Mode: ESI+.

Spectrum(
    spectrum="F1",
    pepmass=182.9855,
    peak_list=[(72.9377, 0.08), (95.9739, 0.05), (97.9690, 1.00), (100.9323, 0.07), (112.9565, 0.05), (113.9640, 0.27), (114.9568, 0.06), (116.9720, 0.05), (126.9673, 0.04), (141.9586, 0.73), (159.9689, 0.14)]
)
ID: Reads as inorganic or metal-containing ion. (p = 0.80). Elutes at 1349 s.

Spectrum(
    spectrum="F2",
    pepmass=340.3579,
    peak_list=[(88.0763, 0.06, "C4H10NO+"), (102.0917, 0.05, "C5H12NO+"), (338.3412, 0.10), (340.3569, 1.00, "C22H46NO+ precursor")]
)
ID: Likely formula C22H45NO ([M+H]+, ion C22H46NO+). (p = 0.97). Elutes at 1078 s.
Candidates for C22H45NO [M+H]+, with the chance of each: 41% Docosanamide, CCCCCCCCCCCCCCCCCCCCCC(N)=O | 59% none of these

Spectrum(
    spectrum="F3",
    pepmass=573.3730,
    peak_list=[(105.0697, 0.09, "C8H9+"), (119.0852, 0.18, "C9H11+"), (121.1014, 0.17, "C9H13+"), (133.1008, 1.00, "C10H13+"), (134.1043, 0.10), (143.0854, 0.17, "C11H11+"), (145.1009, 0.16, "C11H13+"), (147.0804, 0.07, "C10H11O+"), (147.1166, 0.08, "C11H15+"), (149.0958, 0.18, "C10H13O+"), (156.0928, 0.08), (157.1006, 0.30, "C12H13+"), (158.1079, 0.12), (159.1157, 0.08), (169.1008, 0.07, "C13H13+"), (170.1082, 0.07), (171.1165, 0.35, "C13H15+"), (173.1319, 0.51, "C13H17+"), (174.1358, 0.07), (177.0911, 0.08, "C11H13O2+"), (183.1157, 0.09), (184.1243, 0.07), (185.1318, 0.10, "C14H17+"), (197.1318, 0.15, "C15H17+"), (199.1479, 0.28, "C15H19+"), (209.1319, 0.15, "C16H17+"), (211.1479, 0.10, "C16H19+"), (221.1318, 0.15, "C17H17+"), (223.1472, 0.08, "C17H19+"), (235.1469, 0.08), (237.1627, 0.13, "C18H21+"), (239.1781, 0.07), (251.1795, 0.11, "C19H23+"), (263.1789, 0.23, "C20H23+"), (329.2256, 0.11, "C25H29+"), (527.3682, 0.11, "C40H47+ (CH2O2 lost)")]
)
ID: Best ion formula, uncertain: C41H49O2+. (p = 0.56). Elutes at 1156 s.

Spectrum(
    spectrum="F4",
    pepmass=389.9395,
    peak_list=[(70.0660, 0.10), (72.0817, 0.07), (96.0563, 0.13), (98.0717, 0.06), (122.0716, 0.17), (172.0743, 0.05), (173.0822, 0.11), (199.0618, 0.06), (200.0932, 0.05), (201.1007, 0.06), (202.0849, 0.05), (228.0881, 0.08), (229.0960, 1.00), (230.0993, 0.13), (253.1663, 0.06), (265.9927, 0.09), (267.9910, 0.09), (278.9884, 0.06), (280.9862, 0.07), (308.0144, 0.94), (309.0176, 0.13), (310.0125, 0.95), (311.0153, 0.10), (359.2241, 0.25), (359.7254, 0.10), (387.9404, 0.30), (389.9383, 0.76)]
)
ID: Reads as inorganic or metal-containing ion. This scan alone may not settle the call. (p = 0.76). Elutes at 304 s.

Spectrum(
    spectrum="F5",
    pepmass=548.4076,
    peak_list=[(83.0862, 0.02, "C6H11+"), (84.0808, 0.03, "C5H10N+"), (95.0857, 0.03, "C7H11+"), (98.9838, 0.05, "H4O4P+"), (142.0267, 0.03, "C2H9NO4P+"), (155.0102, 0.09, "C3H8O5P+"), (173.0206, 0.03, "C3H10O6P+"), (198.0523, 0.02, "C5H13NO5P+"), (376.3942, 0.53, "C26H50N+"), (377.3970, 0.15), (394.4056, 0.11, "C26H52NO+"), (395.4084, 0.03), (530.3981, 0.03, "C29H57NO5P+ (H2O lost)"), (548.4076, 1.00, "C29H59NO6P+ precursor")]
)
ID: Probably LPE O-24:2, C29H58NO6P, as [M+H]+. (p = 0.80). Elutes at 937 s.

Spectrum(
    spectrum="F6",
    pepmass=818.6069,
    peak_list=[(71.0859, 0.06, "C5H11+"), (85.1011, 0.09, "C6H13+"), (86.0973, 0.17, "C5H12N+"), (99.1168, 0.05, "C7H15+"), (146.9815, 0.59), (184.0732, 1.00, "C5H15NO4P+"), (185.0754, 0.06), (613.5562, 0.05, "C41H73O3+"), (635.5361, 0.12, "C36H76O6P+"), (636.5397, 0.06), (759.5302, 0.10, "C45H76O7P+ (C3H9N lost)"), (760.5326, 0.06, "C44H75NO7P+ (C4H10 lost)"), (816.6473, 0.06), (818.6022, 0.70, "C48H85NO7P+ precursor")]
)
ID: Likely formula C48H84NO7P ([M+H]+, ion C48H85NO7P+). Likely class: Glycerophospholipids. This scan alone may not settle the call. (p = 0.89). Elutes at 1299 s.

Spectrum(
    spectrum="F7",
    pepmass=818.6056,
    peak_list=[(86.0964, 0.06, "C5H12N+"), (104.1073, 0.04, "C5H14NO+"), (146.9814, 0.13), (184.0728, 1.00, "C5H15NO4P+"), (185.0760, 0.05), (818.6030, 0.15, "C48H85NO7P+ precursor")]
)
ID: Likely formula C48H84NO7P ([M+H]+, ion C48H85NO7P+). Likely class: Glycerophospholipids. (p = 0.87). Elutes at 1080 s.

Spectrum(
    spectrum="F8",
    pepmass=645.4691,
    peak_list=[(81.0701, 0.09, "C6H9+"), (83.0860, 0.06, "C6H11+"), (95.0856, 0.14, "C7H11+"), (97.1014, 0.06, "C7H13+"), (107.0852, 0.05, "C8H11+"), (109.1009, 0.08, "C8H13+"), (119.0854, 0.04, "C9H11+"), (121.1011, 0.07, "C9H13+"), (123.1170, 0.04, "C9H15+"), (129.0542, 0.21, "C6H9O3+"), (133.1009, 0.06, "C10H13+"), (135.1166, 0.05, "C10H15+"), (411.3981, 0.04), (472.4514, 0.04), (503.4450, 1.00), (504.4488, 0.35), (505.4519, 0.07), (645.4678, 0.14, "C37H66NaO7+ precursor")]
)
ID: Best ion formula, uncertain: C37H66NaO7+. (p = 0.52). Elutes at 1052 s.

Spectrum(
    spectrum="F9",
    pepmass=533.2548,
    peak_list=[(471.2551, 0.03, "C32H31N4+ (CH2O3 lost)"), (486.2039, 0.02), (487.2493, 0.04, "C32H31N4O+ (CH2O2 lost)"), (500.2210, 0.10, "C32H28N4O2+•"), (501.2252, 0.05), (505.2600, 0.05, "C32H33N4O2+ (CO lost)"), (515.2442, 0.56, "C33H31N4O2+ (H2O lost)"), (516.2476, 0.20), (517.2505, 0.03), (518.2325, 0.02), (531.2399, 0.04), (533.2542, 1.00, "C33H33N4O3+ precursor")]
)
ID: Best ion formula, uncertain: C33H33N4O3+. (p = 0.60). Elutes at 908 s.

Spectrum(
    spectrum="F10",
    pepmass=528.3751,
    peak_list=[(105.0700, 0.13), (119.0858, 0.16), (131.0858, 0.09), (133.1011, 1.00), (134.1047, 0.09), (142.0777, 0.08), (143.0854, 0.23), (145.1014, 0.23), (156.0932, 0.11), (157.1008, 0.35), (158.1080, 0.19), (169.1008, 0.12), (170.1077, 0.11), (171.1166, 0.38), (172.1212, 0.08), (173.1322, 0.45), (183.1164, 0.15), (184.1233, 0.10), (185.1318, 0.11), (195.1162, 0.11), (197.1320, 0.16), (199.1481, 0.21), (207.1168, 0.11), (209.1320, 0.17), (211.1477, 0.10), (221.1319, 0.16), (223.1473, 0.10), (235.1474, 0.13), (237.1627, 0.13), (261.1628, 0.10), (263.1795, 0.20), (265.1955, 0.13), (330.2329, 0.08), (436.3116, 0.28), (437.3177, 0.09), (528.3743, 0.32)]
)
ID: Low-mass fragments fit 173.1322 C13H17+, 171.1166 C13H15+, 169.1008 C13H13+, 157.1008 C12H13+, 145.1014 C11H13+, 143.0854 C11H11+, 133.1011 C10H13+, 131.0858 C10H11+, 119.0858 C9H11+, 105.0700 C8H9+. Elutes at 1159 s.

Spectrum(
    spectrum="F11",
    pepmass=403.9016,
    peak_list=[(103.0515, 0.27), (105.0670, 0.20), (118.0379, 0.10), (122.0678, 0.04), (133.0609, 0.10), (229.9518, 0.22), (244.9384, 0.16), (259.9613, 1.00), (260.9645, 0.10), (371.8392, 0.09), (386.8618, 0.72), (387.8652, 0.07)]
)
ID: Reads as inorganic or metal-containing ion. This scan alone may not settle the call. (p = 0.75). Elutes at 367 s.

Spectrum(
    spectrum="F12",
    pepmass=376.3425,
    peak_list=[(71.0854, 0.06, "C5H11+"), (81.0696, 0.05, "C6H9+"), (85.1016, 0.09, "C6H13+"), (95.0855, 0.20, "C7H11+"), (97.1012, 0.06, "C7H13+"), (109.1015, 0.08, "C8H13+"), (267.2676, 0.73, "C18H35O+"), (268.2718, 0.18), (285.2780, 0.09, "C18H37O2+ (C3H9NO2 lost)"), (341.3045, 1.00, "C21H41O3+ (H2O + NH3 lost)"), (342.3078, 0.24), (359.3159, 0.28, "C21H43O4+ (NH3 lost)"), (360.3182, 0.09)]
)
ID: Likely formula C21H42O4 ([M+NH4]+, ion C21H46NO4+). Likely class: Glycerolipids. (p = 0.96). Elutes at 935 s.

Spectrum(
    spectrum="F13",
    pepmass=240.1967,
    peak_list=[(70.0660, 0.03, "C4H8N+"), (84.0816, 0.03, "C5H10N+"), (95.0868, 0.02), (96.0813, 0.05, "C6H10N+"), (110.0965, 0.02, "C7H12N+"), (152.1435, 0.02, "C10H18N+ (C4H8O2 lost)"), (166.1596, 0.02, "C11H20N+ (C3H6O2 lost)"), (194.1903, 0.36, "C13H24N+ (CH2O2 lost)"), (195.1942, 0.05), (206.1909, 0.04), (208.1874, 0.11), (222.1854, 0.14, "C14H24NO+ (H2O lost)"), (223.1874, 0.02), (231.1905, 0.22), (238.2161, 0.04), (240.1958, 1.00, "C14H26NO2+ precursor")]
)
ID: Best ion formula, uncertain: C14H26NO2+. (p = 0.66). Elutes at 381 s.

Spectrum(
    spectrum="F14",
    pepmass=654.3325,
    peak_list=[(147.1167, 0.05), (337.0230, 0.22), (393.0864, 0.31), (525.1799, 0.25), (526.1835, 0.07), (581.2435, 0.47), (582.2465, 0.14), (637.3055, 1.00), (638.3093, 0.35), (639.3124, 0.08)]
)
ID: Neutral losses: NH3 to 637.3055. Low-mass fragments fit 147.1167 C11H15+. Elutes at 901 s.

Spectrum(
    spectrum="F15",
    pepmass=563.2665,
    peak_list=[(420.2306, 0.03), (421.2374, 0.08), (461.1967, 0.03, "C29H25N4O2+"), (476.2216, 0.11, "C32H30NO3+ (C2H5N3O lost)"), (477.2254, 0.04), (477.2619, 0.03), (488.2186, 0.03), (503.2445, 0.29, "C32H31N4O2+ (C2H4O2 lost)"), (504.2480, 0.10), (535.2705, 0.32, "C33H35N4O3+ (CO lost)"), (536.2742, 0.13), (561.2499, 0.07), (563.2658, 1.00, "C34H35N4O4+ precursor")]
)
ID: Best ion formula, uncertain: C34H35N4O4+. Likely class: Tetrapyrroles and derivatives. (p = 0.82). Elutes at 1008 s.
Candidates for C34H34N4O4 [M+H]+, with the chance of each: 20% C=CC1=C(C)c2cc3[nH]c(cc4nc(cc5[nH]c(cc1n2)c(C)c5CCC(=O)O)C(CCOC=O)=C4C)c(C)c3C=C | 80% none of these

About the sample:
Source: Axinella (sponge)
Preparation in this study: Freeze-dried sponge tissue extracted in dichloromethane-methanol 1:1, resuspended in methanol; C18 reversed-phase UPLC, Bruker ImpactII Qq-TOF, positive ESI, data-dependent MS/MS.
Study design: Marine sponges of many genera from several tropical locations were profiled by LC-MS/MS to study bromotyrosine alkaloids and their link to the microbiome. The design is observational, comparing sponge genera, with technical replicate injections per specimen.
Extract: dichloromethane-methanol (1:1)
Method: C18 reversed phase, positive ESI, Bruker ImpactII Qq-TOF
Setting: Solomon Islands
Material: frozen sponge tissue
Dataset: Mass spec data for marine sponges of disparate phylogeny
Keywords: Marine sponge, Natural products
